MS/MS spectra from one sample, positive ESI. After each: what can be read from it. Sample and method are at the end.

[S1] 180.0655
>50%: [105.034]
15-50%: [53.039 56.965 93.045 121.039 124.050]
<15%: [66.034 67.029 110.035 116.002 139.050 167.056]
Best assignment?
Low-mass fragments fit 139.050 C6H7N2O2+, 124.050 C5H6N3O+, 110.035 C4H4N3O+, 53.039 C4H5+. No confident formula. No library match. Elutes at 7.5 min.

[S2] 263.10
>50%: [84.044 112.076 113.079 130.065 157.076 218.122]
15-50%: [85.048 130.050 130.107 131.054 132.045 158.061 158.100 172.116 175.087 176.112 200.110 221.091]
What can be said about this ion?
Low-mass fragments fit 130.050 C5H8NO3+, 112.076 C6H10NO+, 84.044 C4H6NO+. Possible markers: 84.044 (glutamate or glutamine fragment). No confident formula. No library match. Elutes at 7.5 min.

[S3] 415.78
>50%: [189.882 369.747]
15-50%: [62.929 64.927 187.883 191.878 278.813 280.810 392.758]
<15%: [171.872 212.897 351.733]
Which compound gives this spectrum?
Reads as inorganic or metal-containing ion. Elutes at 7.4 min.

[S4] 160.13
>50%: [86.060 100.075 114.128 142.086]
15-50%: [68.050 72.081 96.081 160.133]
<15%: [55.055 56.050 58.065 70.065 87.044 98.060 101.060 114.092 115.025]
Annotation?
Low-mass fragments fit 100.075 C5H10NO+. No confident formula. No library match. Elutes at 7.6 min.

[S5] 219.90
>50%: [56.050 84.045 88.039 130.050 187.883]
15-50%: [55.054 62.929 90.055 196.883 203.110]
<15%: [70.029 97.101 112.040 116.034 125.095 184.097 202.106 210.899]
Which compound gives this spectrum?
No confident formula. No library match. Elutes at 7.5 min.

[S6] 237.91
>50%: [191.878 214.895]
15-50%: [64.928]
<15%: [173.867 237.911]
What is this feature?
Reads as inorganic or metal-containing ion. Elutes at 7.4 min.

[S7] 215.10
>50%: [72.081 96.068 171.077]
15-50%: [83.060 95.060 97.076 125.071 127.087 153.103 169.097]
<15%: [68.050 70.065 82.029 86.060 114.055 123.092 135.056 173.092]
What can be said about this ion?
Low-mass fragments fit 173.092 C7H13N2O3+, 171.077 C7H11N2O3+, 86.060 C4H8NO+, 72.081 C4H10N+, 70.065 C4H8N+. No confident formula. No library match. Elutes at 7.6 min.

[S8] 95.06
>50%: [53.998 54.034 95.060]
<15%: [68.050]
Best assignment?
Low-mass fragments fit 68.050 C4H6N+, 54.034 C3H4N+. No confident formula. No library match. Elutes at 7.5 min.

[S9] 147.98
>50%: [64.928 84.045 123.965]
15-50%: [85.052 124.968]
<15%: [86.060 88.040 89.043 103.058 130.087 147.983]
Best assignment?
Reads as inorganic or metal-containing ion. A better scan would help confirm this. Elutes at 7.5 min.

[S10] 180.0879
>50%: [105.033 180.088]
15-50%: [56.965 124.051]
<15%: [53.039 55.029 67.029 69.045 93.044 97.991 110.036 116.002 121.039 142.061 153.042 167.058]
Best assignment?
Low-mass fragments fit 93.044 C5H5N2+, 69.045 C3H5N2+, 67.029 C3H3N2+, 55.029 C2H3N2+. No confident formula. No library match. Elutes at 7.5 min.

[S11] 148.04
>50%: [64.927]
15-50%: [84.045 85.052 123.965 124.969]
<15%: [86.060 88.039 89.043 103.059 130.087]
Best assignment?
Low-mass fragments fit 86.060 C4H8NO+, 84.045 C4H6NO+. Possible markers: 84.045 (glutamate or glutamine fragment). No confident formula. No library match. Elutes at 7.6 min.

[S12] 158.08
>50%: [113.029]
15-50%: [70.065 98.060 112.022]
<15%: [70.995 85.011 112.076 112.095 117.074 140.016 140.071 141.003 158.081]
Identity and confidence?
Low-mass fragments fit 140.071 C7H10NO2+, 112.076 C6H10NO+, 98.060 C5H8NO+, 70.065 C4H8N+. Possible markers: 70.065 (proline immonium). No confident formula. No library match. Elutes at 7.5 min.

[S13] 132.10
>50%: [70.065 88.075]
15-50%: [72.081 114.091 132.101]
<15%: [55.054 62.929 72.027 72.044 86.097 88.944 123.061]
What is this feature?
Low-mass fragments fit 114.091 C6H12NO+, 88.075 C4H10NO+, 72.081 C4H10N+, 72.044 C3H6NO+, 70.065 C4H8N+, 55.054 C4H7+. Possible markers: 70.065 (proline immonium). No confident formula. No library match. Elutes at 7.6 min.

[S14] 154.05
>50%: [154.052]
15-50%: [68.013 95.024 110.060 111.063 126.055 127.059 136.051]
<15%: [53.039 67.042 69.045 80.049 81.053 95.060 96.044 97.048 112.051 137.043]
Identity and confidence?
Low-mass fragments fit 126.055 C6H8NO2+, 112.051 C4H6N3O+, 110.060 C6H8NO+, 96.044 C5H6NO+, 95.024 C4H3N2O+, 80.049 C5H6N+, 68.013 C3H2NO+, 53.039 C4H5+. No confident formula. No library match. Elutes at 7.4 min.

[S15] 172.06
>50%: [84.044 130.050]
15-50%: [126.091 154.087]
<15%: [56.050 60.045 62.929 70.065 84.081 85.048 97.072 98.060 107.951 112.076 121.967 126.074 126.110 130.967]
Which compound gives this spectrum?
Low-mass fragments fit 130.050 C5H8NO3+, 98.060 C5H8NO+, 84.044 C4H6NO+, 70.065 C4H8N+, 56.050 C3H6N+. Possible markers: 84.044 (glutamate or glutamine fragment). No confident formula. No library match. Elutes at 7.5 min.

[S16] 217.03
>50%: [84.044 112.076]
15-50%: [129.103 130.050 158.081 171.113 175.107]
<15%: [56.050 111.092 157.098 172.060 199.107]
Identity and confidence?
Low-mass fragments fit 56.050 C3H6N+. No confident formula. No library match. Elutes at 7.5 min.

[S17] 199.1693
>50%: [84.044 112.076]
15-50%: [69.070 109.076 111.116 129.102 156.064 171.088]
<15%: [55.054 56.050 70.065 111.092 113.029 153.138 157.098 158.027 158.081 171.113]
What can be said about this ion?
Low-mass fragments fit 153.138 C9H17N2+, 111.116 C8H15+, 69.070 C5H9+. No confident formula. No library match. Elutes at 7.5 min.

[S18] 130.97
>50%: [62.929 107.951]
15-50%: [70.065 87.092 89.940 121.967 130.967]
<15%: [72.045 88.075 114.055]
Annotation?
Reads as inorganic or metal-containing ion. Elutes at 7.5 min.

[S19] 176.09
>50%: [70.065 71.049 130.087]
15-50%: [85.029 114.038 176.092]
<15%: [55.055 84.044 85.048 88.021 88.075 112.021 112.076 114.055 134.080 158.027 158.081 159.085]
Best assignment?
Low-mass fragments fit 158.081 C7H12NO3+, 112.076 C6H10NO+, 88.075 C4H10NO+, 85.029 C4H5O2+, 84.044 C4H6NO+, 71.049 C4H7O+, 70.065 C4H8N+. Possible markers: 70.065 (proline immonium). No confident formula. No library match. Elutes at 7.6 min.

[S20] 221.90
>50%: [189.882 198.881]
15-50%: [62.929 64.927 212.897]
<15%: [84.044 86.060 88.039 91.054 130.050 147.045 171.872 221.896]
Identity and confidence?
Reads as inorganic or metal-containing ion. Elutes at 7.5 min.

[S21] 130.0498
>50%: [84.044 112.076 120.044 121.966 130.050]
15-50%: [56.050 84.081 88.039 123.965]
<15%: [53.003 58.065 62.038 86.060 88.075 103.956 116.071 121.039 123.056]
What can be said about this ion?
Low-mass fragments fit 88.039 C3H6NO2+, 86.060 C4H8NO+, 84.044 C4H6NO+, 58.065 C3H8N+, 56.050 C3H6N+. Possible markers: 84.044 (glutamate or glutamine fragment). No confident formula. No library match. Elutes at 7.5 min.

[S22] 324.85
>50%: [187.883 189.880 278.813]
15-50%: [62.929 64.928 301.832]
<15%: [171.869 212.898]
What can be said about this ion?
Reads as inorganic or metal-containing ion. Elutes at 7.4 min.

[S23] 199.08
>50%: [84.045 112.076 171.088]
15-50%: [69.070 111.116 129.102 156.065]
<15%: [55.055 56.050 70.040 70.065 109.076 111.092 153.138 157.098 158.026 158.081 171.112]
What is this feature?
Low-mass fragments fit 111.116 C8H15+, 70.040 C2H4N3+, 69.070 C5H9+. No confident formula. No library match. Elutes at 7.5 min.

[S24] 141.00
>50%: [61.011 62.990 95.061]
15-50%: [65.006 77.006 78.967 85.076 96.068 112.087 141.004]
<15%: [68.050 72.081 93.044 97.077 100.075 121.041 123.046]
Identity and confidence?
No confident formula. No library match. Elutes at 7.5 min.

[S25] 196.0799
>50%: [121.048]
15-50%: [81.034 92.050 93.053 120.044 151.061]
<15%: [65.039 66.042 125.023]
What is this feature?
Ion formula C9H11N2O3+; adduct and structure open. What was isolated is the M+1 isotope of that ion. Elutes at 7.5 min.

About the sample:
Organism or sample type: Homo sapiens
MS platform: Q Exactive
Preparation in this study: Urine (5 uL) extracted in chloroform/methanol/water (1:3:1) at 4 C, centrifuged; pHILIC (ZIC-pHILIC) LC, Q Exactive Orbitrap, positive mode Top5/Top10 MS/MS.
Method: pHILIC, Q Exactive, positive mode MS/MS
Material: urine
Extract: chloroform/methanol/water (1:3:1)
Clinical group: resistant hypertension patients
Smoking: NonSmoker
Study: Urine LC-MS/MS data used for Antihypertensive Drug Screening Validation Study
